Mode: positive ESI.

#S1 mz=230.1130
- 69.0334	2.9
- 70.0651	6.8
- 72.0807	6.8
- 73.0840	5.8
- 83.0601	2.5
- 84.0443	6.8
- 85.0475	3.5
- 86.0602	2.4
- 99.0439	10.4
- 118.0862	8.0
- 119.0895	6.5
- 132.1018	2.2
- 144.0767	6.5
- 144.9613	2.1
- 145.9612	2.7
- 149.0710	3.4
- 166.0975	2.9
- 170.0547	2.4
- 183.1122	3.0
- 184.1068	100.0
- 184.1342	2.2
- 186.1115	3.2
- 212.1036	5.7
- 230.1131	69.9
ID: Ion C9H16N3O4+, likely [M+H]+ of C9H15N3O4; structure open. Class: Carboxylic acids and derivatives. Retention 263 s.
Assigned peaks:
m/z 230.1131 C9H16N3O4+ (precursor)
m/z 212.1036 C9H14N3O3+ (H2O lost)
m/z 184.1068 C8H14N3O2+ (CH2O2 lost)
m/z 144.0767 C5H10N3O2+ (C4H6O2 lost)
m/z 118.0862 C5H12NO2+
m/z 99.0439 C5H7O2+
m/z 84.0443 C4H6NO+
m/z 72.0807 C4H10N+
m/z 70.0651 C4H8N+

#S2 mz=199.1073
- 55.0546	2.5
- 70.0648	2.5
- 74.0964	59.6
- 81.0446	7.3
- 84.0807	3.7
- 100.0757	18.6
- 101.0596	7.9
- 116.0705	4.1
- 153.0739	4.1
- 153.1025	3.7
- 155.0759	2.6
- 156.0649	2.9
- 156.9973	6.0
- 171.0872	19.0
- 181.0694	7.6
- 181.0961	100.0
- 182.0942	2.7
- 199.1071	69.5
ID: Ion C9H15N2O3+, likely [M+H]+ of C9H14N2O3; structure open. Retention 265 s.
Assigned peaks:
m/z 199.1071 C9H15N2O3+ (precursor)
m/z 181.0961 C9H13N2O2+ (H2O lost)
m/z 116.0705 C5H10NO2+ (C4H5NO lost)
m/z 101.0596 C5H9O2+ (C4H6N2O lost)
m/z 100.0757 C5H10NO+ (C4H5NO2 lost)
m/z 81.0446 C4H5N2+
m/z 74.0964 C4H12N+

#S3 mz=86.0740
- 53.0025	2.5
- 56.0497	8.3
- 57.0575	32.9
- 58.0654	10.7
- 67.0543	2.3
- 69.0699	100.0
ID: Small ions: 69.0699 C5H9+. No confident formula. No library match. Retention 265 s.

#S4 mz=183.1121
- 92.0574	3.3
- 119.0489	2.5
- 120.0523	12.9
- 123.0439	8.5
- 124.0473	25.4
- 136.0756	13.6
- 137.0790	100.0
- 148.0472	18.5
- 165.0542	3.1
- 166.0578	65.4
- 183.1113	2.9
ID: Best ion formula, uncertain: C9H15N2O2+. This ion alone may not settle the call. Some main peaks are unassigned, so the spectrum may be mixed. Retention 266 s.

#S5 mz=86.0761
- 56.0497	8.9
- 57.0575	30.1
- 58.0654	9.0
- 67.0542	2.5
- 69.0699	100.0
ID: No confident formula. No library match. Retention 267 s.

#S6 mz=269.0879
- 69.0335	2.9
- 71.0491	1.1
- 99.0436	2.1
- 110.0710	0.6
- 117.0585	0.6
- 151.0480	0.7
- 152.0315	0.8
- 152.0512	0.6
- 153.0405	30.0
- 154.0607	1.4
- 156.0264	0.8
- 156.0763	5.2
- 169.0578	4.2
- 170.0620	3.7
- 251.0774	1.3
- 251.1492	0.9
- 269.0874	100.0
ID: Ion C10H13N4O5+, likely [M+H]+ of C10H12N4O5; structure open. Retention 272 s.
Assigned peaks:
m/z 269.0874 C10H13N4O5+ (precursor)
m/z 251.0774 C10H11N4O4+ (H2O lost)
m/z 156.0763 C6H10N3O2+
m/z 154.0607 C6H8N3O2+
m/z 153.0405 C5H5N4O2+
m/z 99.0436 C5H7O2+
m/z 69.0335 C4H5O+

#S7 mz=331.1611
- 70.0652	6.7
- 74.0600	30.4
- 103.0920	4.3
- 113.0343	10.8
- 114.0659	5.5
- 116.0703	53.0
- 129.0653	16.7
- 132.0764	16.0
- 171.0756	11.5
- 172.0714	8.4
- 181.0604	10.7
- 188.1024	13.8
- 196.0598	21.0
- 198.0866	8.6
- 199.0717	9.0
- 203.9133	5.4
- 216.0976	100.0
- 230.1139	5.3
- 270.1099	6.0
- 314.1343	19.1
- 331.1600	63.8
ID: [M+H]+ of C13H22N4O6; a weak lead is Thr-Asn-Pro, CC(O)C(N)C(=O)NC(CC(N)=O)C(=O)N1CCCC1C(=O)O or something close to it. Class: Polypeptides. Retention 272 s.
Structure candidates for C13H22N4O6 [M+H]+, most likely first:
Thr-Asn-Pro, CC(O)C(N)C(=O)NC(CC(N)=O)C(=O)N1CCCC1C(=O)O 45%
something else 55%
Assigned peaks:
m/z 331.1600 C13H23N4O6+ (precursor)
m/z 314.1343 C13H20N3O6+ (NH3 lost)
m/z 230.1139 C9H16N3O4+
m/z 216.0976 C8H14N3O4+
m/z 199.0717 C8H11N2O4+
m/z 198.0866 C8H12N3O3+
m/z 196.0598 C9H10NO4+
m/z 188.1024 C7H14N3O3+
m/z 181.0604 C8H9N2O3+
m/z 172.0714 C6H10N3O3+
m/z 171.0756 C7H11N2O3+
m/z 132.0764 C4H10N3O2+
m/z 129.0653 C5H9N2O2+
m/z 116.0703 C5H10NO2+
m/z 114.0659 C4H8N3O+
m/z 113.0343 C4H5N2O2+
m/z 74.0600 C3H8NO+
m/z 70.0652 C4H8N+

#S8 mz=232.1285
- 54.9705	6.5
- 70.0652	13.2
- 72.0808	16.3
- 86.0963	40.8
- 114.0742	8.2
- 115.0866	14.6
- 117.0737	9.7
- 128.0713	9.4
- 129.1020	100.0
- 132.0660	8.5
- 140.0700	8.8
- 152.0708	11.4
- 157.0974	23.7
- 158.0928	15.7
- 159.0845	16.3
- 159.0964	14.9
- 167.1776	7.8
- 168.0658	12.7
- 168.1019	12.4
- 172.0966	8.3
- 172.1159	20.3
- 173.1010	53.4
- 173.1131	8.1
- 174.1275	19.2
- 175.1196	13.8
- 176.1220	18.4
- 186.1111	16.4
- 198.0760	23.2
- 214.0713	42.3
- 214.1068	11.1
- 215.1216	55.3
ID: Ion formula C9H18N3O4+; adduct and structure open. A better scan would help confirm this. Retention 272 s.

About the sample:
Species: Homo sapiens
This injection: method: LC-MS/MS positive, data-dependent MS2 setting IE2; material: stool; extract: wet; treatment: omnivore diet
Dataset: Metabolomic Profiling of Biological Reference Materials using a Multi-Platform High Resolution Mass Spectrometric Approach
